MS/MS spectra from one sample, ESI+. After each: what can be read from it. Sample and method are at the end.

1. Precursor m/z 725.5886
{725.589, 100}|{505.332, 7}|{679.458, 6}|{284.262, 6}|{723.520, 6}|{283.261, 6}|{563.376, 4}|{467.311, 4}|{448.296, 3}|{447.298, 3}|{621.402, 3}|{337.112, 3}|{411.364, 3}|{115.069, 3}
Ion formula probably C41H82NaO8+. This ion alone may not settle the call. tR 614 s.

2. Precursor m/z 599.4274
{317.171, 100} = C17H26NaO4+|{599.423, 36} = C35H60NaO6+ (precursor)|{319.185, 25}|{318.176, 15}|{597.471, 12}|{597.401, 10}|{321.193, 7}|{315.158, 7} = C19H23O4+|{529.383, 7} = C31H54NaO5+ loss of C4H6O|{153.089, 6} = C7H14NaO2+|{581.453, 6}|{345.200, 6}|{249.215, 5}|{287.259, 5} = C17H35O3+
Ion formula probably C35H60NaO6+. Estimated probability 0.60. tR 616 s.

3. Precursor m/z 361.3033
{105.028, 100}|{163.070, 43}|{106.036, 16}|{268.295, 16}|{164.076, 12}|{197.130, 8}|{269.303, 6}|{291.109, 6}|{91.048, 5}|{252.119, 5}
Formula candidates: C19H41N2O4+ 0.12. tR 618 s.

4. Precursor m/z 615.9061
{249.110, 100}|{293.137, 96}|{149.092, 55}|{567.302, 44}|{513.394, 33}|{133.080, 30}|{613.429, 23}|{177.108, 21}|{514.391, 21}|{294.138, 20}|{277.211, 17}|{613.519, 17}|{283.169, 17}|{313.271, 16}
By mass alone: 149.092 C5H13N2O3+. tR 643 s.

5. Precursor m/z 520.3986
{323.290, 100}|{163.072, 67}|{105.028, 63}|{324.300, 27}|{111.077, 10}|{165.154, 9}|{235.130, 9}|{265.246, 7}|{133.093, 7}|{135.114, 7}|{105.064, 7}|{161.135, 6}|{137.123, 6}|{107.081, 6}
Ion formula probably C31H54NO5+. Much of the strong signal is not assigned to this ion. tR 645 s.

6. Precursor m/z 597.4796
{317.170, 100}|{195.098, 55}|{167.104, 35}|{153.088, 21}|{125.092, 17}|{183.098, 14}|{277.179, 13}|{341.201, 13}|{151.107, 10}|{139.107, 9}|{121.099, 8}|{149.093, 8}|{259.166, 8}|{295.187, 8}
By mass alone: 151.107 C5H15N2O3+. tR 645 s.

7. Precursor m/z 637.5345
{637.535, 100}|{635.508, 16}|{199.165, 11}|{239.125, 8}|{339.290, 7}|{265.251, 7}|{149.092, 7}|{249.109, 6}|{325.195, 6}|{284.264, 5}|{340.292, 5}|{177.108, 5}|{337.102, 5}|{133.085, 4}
Ion formula probably C39H73O6+. A better scan would help confirm this. tR 646 s.

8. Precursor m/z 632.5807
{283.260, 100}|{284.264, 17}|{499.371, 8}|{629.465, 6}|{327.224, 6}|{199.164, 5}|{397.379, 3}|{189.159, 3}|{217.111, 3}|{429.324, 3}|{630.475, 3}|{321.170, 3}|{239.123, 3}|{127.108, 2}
Ion formula probably C37H78NO6+. Much of the strong signal is not assigned to this ion. tR 649 s.

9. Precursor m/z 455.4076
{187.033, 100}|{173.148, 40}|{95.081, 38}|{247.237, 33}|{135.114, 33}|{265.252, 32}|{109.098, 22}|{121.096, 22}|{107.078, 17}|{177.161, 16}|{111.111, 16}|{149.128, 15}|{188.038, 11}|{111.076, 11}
By mass alone: 149.128 C6H17N2O2+, 121.096 C4H13N2O2+. tR 650 s.

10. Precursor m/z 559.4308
{275.160, 100} = C15H24NaO3+|{276.163, 24}|{559.434, 17} = C33H60NaO5+ (precursor)|{261.145, 7} = C14H22NaO3+|{277.165, 7}|{303.192, 7} = C17H28NaO3+|{557.419, 7}|{500.379, 5}|{499.373, 5} = C30H52NaO4+ loss of C3H8O|{111.075, 4}|{217.111, 4}|{309.282, 3}|{217.168, 3}|{161.101, 3}
Ion formula probably C33H60NaO5+. Estimated probability 0.77. tR 651 s.

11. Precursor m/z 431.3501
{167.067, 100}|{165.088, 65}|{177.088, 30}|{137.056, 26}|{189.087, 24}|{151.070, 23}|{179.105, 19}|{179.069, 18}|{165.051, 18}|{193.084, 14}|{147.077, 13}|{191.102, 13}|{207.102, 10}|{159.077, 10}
Ion formula probably C28H47O3+. A better scan would help confirm this. Much of the strong signal is not assigned to this ion. tR 651 s.

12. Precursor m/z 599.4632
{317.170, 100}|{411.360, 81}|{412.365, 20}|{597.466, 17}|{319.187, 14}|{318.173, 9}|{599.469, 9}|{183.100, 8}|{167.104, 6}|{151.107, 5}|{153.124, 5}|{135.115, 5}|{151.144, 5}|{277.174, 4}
Ion formula probably C38H63O5+. A better scan would help confirm this. Much of the strong signal is not assigned to this ion. tR 653 s.

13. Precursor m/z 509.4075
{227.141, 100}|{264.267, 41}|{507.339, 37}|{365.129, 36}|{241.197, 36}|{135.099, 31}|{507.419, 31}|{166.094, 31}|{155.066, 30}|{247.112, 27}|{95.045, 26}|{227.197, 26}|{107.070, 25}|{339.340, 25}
By mass alone: 107.070 C4H11O3+. tR 659 s.

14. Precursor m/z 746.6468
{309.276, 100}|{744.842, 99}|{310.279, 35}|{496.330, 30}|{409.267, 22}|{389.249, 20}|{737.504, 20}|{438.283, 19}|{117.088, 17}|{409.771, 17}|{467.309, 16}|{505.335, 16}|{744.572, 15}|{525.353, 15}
Ion formula probably C43H88NO8+. This ion alone may not settle the call. tR 662 s.

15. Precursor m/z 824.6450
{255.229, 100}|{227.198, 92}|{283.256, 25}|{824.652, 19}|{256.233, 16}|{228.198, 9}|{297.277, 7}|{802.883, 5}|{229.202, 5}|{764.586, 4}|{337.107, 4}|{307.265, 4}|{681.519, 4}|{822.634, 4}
Ion formula probably C44H90NO12+. A better scan would help confirm this. tR 662 s.

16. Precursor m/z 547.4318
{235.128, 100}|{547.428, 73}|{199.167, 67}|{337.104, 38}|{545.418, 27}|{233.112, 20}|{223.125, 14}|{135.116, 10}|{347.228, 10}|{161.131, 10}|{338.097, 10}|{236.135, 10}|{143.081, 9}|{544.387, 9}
By mass alone: 161.131 C12H17+, 143.081 C6H11N2O2+, 135.116 C10H15+. tR 663 s.

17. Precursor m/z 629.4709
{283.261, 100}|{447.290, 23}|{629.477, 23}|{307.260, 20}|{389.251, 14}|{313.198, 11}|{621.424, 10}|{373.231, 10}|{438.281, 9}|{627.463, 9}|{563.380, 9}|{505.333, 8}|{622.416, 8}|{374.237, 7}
Ion formula probably C37H66NaO6+. A better scan would help confirm this. tR 667 s.

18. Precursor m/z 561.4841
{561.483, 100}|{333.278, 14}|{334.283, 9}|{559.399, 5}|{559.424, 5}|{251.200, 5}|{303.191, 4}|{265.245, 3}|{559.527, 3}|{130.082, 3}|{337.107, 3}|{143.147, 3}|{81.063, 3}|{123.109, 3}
Ion formula probably C34H66NaO4+. A better scan would help confirm this. tR 668 s.

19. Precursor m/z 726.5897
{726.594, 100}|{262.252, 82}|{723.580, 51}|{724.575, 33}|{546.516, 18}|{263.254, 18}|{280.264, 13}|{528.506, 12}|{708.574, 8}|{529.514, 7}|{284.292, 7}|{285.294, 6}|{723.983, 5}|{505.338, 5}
The ion is C42H80NO8+. A better scan would help confirm this. tR 668 s.

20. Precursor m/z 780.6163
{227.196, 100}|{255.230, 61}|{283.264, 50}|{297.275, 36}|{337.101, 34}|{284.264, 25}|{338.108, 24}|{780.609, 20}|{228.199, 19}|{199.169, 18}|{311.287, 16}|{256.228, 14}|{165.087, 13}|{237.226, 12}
The ion is C42H86NO11+. A better scan would help confirm this. tR 669 s.

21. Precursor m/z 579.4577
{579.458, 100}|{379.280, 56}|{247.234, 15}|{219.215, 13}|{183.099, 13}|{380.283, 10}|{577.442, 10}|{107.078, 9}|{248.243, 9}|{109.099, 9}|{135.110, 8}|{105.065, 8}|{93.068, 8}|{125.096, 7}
By mass alone: 125.096 C8H13O+, 105.065 C3H9N2O2+. tR 670 s.

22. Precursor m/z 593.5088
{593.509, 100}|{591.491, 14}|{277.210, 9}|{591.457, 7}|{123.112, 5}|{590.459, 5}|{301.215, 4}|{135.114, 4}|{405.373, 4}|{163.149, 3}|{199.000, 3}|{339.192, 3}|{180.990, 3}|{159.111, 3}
Ion formula probably C35H70NaO5+. This ion alone may not settle the call. tR 673 s.

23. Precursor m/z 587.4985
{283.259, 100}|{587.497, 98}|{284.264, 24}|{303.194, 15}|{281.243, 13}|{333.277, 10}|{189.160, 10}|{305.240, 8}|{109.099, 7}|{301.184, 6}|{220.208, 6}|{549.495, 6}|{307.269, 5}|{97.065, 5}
Ion formula probably C36H68NaO4+. tR 674 s.

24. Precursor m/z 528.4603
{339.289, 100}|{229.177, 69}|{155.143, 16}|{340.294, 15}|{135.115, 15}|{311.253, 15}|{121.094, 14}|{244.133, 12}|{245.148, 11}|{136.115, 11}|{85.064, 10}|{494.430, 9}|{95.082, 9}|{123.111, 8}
Ion C31H62NO5+, likely [M+NH4]+ of C31H58O5; structure open. tR 677 s.

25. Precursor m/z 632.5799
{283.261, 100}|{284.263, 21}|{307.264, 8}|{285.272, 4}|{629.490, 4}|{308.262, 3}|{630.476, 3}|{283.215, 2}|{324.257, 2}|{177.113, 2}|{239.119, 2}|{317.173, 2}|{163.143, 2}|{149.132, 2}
The ion is C37H78NO6+. A better scan would help confirm this. tR 679 s.

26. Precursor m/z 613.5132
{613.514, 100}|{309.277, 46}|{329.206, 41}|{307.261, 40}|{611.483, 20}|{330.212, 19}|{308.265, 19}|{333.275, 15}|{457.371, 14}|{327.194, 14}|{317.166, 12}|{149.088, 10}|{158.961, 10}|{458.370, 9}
Ion formula probably C38H70NaO4+. tR 680 s.

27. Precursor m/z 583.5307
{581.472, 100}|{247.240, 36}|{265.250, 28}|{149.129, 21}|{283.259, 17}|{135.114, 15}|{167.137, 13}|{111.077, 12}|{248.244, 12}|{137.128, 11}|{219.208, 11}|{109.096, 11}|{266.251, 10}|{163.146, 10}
The ion is C36H71O5+. Much of the strong signal is not assigned to this ion. tR 681 s.

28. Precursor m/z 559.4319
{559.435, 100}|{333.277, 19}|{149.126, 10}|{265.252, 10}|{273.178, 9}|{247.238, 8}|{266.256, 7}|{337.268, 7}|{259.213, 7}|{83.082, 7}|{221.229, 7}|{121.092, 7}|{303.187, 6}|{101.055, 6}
Ion formula probably C33H60NaO5+. This ion alone may not settle the call. tR 682 s.

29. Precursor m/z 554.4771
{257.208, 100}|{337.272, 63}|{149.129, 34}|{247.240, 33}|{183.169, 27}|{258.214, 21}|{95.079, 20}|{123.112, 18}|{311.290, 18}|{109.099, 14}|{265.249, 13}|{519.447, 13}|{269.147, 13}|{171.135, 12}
The ion is C33H64NO5+. Much of the strong signal is not assigned to this ion. tR 682 s.

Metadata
Organism: Homo sapiens
Mass spectrometer: maXis
Study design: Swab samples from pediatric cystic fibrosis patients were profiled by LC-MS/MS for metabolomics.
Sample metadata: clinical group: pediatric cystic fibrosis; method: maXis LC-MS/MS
Dataset: Pediatric CF samples
Accession: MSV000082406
